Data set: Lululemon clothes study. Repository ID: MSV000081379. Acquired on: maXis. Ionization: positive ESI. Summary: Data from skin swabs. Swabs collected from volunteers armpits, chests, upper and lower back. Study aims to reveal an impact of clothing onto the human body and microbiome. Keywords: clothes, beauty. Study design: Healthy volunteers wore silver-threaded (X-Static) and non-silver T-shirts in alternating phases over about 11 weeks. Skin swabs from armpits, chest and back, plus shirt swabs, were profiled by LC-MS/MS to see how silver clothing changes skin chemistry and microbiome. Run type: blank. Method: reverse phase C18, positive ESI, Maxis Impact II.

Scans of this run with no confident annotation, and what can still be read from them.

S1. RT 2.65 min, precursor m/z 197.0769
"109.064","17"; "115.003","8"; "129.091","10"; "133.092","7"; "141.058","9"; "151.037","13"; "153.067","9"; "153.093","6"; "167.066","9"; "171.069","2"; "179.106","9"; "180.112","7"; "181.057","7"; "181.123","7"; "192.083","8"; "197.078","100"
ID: The ion is C8H14NaO4+. Another ion of the same compound would help confirm this.

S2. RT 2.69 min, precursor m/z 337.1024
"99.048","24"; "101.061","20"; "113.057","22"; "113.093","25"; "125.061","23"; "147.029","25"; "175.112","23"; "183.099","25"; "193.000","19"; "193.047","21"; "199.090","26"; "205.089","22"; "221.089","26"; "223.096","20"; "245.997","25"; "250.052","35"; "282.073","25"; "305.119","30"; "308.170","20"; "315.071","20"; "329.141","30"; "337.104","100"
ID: Low-mass fragments fit 101.061 C5H9O2+. Formula: undetermined. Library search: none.

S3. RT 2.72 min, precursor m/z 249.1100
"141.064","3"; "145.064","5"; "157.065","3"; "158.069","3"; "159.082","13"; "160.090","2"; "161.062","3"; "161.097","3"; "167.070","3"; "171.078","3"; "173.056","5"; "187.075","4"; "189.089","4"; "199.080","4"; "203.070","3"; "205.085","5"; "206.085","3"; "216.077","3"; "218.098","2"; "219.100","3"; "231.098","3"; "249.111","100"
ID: Ion formula probably C14H17O4+.

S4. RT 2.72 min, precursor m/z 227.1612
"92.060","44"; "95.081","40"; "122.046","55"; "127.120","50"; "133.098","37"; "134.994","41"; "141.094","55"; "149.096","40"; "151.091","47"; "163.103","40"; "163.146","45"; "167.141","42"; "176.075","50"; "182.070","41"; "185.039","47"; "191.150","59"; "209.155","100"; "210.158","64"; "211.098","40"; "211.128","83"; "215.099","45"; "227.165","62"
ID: Ion formula probably C13H23O3+. A better scan would help confirm this. Much of the strong signal is not assigned to this ion.

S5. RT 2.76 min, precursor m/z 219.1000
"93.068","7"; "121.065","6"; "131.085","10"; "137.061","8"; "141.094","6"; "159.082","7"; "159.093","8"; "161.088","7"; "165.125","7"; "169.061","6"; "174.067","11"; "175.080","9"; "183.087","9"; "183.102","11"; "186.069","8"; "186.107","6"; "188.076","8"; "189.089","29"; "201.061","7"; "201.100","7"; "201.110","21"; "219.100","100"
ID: The ion is C13H15O3+. A better scan would help confirm this.

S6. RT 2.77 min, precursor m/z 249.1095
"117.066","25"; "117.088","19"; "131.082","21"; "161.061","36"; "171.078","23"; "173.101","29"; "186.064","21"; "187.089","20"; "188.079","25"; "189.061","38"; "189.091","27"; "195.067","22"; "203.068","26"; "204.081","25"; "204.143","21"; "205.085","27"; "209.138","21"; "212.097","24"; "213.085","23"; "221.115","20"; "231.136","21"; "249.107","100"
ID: Losses from the precursor: CO to 221.115, C2H6O to 203.068, C5H8O4 to 117.066. Formula: undetermined. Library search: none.

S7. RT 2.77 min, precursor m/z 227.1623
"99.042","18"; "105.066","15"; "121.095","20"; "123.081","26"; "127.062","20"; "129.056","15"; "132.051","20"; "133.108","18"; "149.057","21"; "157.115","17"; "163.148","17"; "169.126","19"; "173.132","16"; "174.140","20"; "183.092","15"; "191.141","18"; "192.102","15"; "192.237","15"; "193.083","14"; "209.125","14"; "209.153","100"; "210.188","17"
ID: The ion is C13H23O3+. A better scan would help confirm this. Much of the strong signal is not assigned to this ion.

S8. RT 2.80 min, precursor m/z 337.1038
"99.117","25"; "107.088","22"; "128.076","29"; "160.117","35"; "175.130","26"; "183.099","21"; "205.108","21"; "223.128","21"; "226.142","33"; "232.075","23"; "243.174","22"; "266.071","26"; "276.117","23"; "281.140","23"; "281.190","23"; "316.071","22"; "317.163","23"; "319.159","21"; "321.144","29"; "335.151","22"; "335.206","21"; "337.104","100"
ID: Ion formula probably C18H18NaO5+. Another ion of the same compound would help confirm this. Much of the strong signal is not assigned to this ion.

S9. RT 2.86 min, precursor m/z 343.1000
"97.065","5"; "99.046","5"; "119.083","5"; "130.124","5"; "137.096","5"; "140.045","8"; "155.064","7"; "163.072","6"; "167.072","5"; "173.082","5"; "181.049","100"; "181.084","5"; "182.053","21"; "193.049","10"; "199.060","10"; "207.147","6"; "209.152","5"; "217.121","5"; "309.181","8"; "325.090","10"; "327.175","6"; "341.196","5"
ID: Ion formula probably C15H19O9+. A better scan would help confirm this. Confidence 0.83.
Peak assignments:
- 325.090 C15H17O8+ (H2O lost)
- 199.060 C9H11O5+ (C6H8O4 lost)
- 193.049 C10H9O4+ (C5H10O5 lost)
- 181.084 C10H13O3+ (C5H6O6 lost)
- 181.049 C9H9O4+ (C6H10O5 lost)
- 173.082 C8H13O4+ (C7H6O5 lost)
- 167.072 C9H11O3+ (C6H8O6 lost)
- 137.096 C9H13O+
- 97.065 C6H9O+

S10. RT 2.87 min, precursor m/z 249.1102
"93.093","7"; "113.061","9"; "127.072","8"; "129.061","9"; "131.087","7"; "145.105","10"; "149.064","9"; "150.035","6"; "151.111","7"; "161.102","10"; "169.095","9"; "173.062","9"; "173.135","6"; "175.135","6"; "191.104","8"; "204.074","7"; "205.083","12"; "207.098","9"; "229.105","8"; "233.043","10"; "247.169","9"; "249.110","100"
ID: Ion formula probably C14H17O4+. A better scan would help confirm this.

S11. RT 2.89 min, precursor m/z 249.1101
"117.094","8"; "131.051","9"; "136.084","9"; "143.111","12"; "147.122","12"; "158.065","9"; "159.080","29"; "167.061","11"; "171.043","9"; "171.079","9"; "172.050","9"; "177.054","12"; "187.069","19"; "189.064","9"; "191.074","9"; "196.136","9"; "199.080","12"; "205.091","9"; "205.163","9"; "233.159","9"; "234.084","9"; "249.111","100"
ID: Ion formula probably C14H17O4+. A better scan would help confirm this.

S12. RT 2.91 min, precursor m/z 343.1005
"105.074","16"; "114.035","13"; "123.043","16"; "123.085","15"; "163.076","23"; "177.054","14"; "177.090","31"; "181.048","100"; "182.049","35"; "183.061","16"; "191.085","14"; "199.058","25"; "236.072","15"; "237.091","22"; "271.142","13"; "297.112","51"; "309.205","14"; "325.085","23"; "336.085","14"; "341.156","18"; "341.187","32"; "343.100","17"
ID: Ion formula probably C15H19O9+. A better scan would help confirm this. Much of the strong signal is not assigned to this ion.

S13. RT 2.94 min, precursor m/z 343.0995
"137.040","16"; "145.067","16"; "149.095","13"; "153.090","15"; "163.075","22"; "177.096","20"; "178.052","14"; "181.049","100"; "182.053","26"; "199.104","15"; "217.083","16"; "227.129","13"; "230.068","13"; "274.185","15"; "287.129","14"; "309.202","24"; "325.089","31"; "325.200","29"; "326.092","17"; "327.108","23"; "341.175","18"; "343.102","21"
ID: Ion formula probably C15H19O9+. A better scan would help confirm this. Much of the strong signal is not assigned to this ion.

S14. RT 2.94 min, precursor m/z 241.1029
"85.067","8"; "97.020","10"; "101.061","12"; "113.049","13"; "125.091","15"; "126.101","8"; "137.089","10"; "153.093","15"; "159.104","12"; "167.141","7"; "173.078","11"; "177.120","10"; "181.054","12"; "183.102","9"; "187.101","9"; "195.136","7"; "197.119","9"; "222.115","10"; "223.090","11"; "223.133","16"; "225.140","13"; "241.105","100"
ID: Ion formula probably C10H18NaO5+. Another ion of the same compound would help confirm this.

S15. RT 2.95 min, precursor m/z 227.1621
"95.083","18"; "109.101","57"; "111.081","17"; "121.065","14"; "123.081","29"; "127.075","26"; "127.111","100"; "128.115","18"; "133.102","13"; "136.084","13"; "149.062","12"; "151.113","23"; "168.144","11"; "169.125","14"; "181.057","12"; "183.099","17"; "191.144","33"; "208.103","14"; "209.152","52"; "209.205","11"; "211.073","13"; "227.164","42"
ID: Ion formula probably C13H23O3+. Confidence 0.80.
Peak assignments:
- 227.164 C13H23O3+ precursor
- 209.152 C13H21O2+ (H2O lost)
- 191.144 C13H19O+ (2 H2O lost)
- 151.113 C10H15O+ (C3H8O2 lost)
- 133.102 C10H13+ (C3H10O3 lost)
- 127.111 C8H15O+ (C5H8O2 lost)
- 127.075 C7H11O2+ (C6H12O lost)
- 123.081 C8H11O+ (C5H12O2 lost)
- 121.065 C8H9O+ (C5H14O2 lost)
- 111.081 C7H11O+ (C6H12O2 lost)
- 109.101 C8H13+ (C5H10O3 lost)

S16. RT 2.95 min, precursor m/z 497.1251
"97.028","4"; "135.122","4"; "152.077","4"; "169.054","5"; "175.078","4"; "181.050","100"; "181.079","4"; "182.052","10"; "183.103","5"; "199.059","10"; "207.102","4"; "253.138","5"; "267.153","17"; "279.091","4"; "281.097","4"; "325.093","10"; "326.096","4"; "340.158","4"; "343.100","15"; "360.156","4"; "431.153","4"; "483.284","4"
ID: Tentatively COc1cc(C(=O)OCC2OC(Oc3cc(C(=O)O)ccc3O)C(O)C(O)C2O)cc(OC)c1O or a related isomer (C22H24O13, [M+H]+). Likely class: Tannins. A better scan would help confirm this. Confidence 0.52.
Peak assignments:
- 343.100 C15H19O9+ (C7H6O4 lost)
- 325.093 C15H17O8+ (C7H8O5 lost)
- 281.097 C21H13O+
- 207.102 C12H15O3+
- 199.059 C9H11O5+
- 183.103 C10H15O3+
- 181.050 C9H9O4+
- 97.028 C5H5O2+

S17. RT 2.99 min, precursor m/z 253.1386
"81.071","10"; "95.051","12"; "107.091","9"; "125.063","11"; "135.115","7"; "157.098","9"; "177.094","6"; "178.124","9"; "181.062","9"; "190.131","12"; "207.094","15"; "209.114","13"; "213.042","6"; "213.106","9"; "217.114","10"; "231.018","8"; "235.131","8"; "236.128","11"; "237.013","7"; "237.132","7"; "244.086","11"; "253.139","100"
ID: Ion formula probably C12H22NaO4+. A better scan would help confirm this.

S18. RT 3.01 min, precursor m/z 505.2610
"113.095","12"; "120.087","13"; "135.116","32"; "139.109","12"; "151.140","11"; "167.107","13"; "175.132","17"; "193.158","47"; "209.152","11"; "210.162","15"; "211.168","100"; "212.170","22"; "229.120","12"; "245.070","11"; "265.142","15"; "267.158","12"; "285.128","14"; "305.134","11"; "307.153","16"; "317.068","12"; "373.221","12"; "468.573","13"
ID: Ion formula probably C24H41O11+. Confidence 0.53.
Peak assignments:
- 373.221 C19H33O7+ (C5H8O4 lost)
- 267.158 C15H23O4+
- 265.142 C15H21O4+
- 229.120 C15H17O2+
- 211.168 C13H23O2+
- 209.152 C13H21O2+
- 193.158 C13H21O+
- 175.132 C9H19O3+
- 167.107 C10H15O2+
- 135.116 C10H15+
- 113.095 C7H13O+

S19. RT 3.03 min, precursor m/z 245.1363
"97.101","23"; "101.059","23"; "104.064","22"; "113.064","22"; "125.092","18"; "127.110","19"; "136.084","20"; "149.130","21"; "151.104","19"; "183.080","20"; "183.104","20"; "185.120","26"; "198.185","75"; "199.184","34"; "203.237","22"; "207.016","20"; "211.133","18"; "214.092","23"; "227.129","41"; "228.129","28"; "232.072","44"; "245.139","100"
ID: Ion formula probably C12H21O5+. A better scan would help confirm this. Much of the strong signal is not assigned to this ion.

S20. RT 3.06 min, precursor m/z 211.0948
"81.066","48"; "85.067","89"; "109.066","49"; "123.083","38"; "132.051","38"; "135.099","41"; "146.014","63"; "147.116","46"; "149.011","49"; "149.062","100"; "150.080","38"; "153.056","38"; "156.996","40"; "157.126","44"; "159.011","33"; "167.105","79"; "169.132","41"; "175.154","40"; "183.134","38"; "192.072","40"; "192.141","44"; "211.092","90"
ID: Ion formula probably C11H15O4+. A better scan would help confirm this. Much of the strong signal is not assigned to this ion.

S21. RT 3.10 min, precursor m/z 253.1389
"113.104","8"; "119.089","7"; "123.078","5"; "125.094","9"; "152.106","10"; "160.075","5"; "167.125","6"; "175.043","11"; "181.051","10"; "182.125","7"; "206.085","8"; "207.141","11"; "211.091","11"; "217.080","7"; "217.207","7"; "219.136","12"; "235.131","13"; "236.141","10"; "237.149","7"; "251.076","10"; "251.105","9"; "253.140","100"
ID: Ion formula probably C12H22NaO4+. A better scan would help confirm this.

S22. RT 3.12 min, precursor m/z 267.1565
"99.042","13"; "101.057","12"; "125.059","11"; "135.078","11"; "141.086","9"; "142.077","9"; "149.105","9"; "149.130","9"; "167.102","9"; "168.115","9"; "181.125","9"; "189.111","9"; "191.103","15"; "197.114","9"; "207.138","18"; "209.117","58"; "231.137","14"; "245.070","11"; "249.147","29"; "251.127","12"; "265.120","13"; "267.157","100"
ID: The ion is C15H23O4+. A better scan would help confirm this.
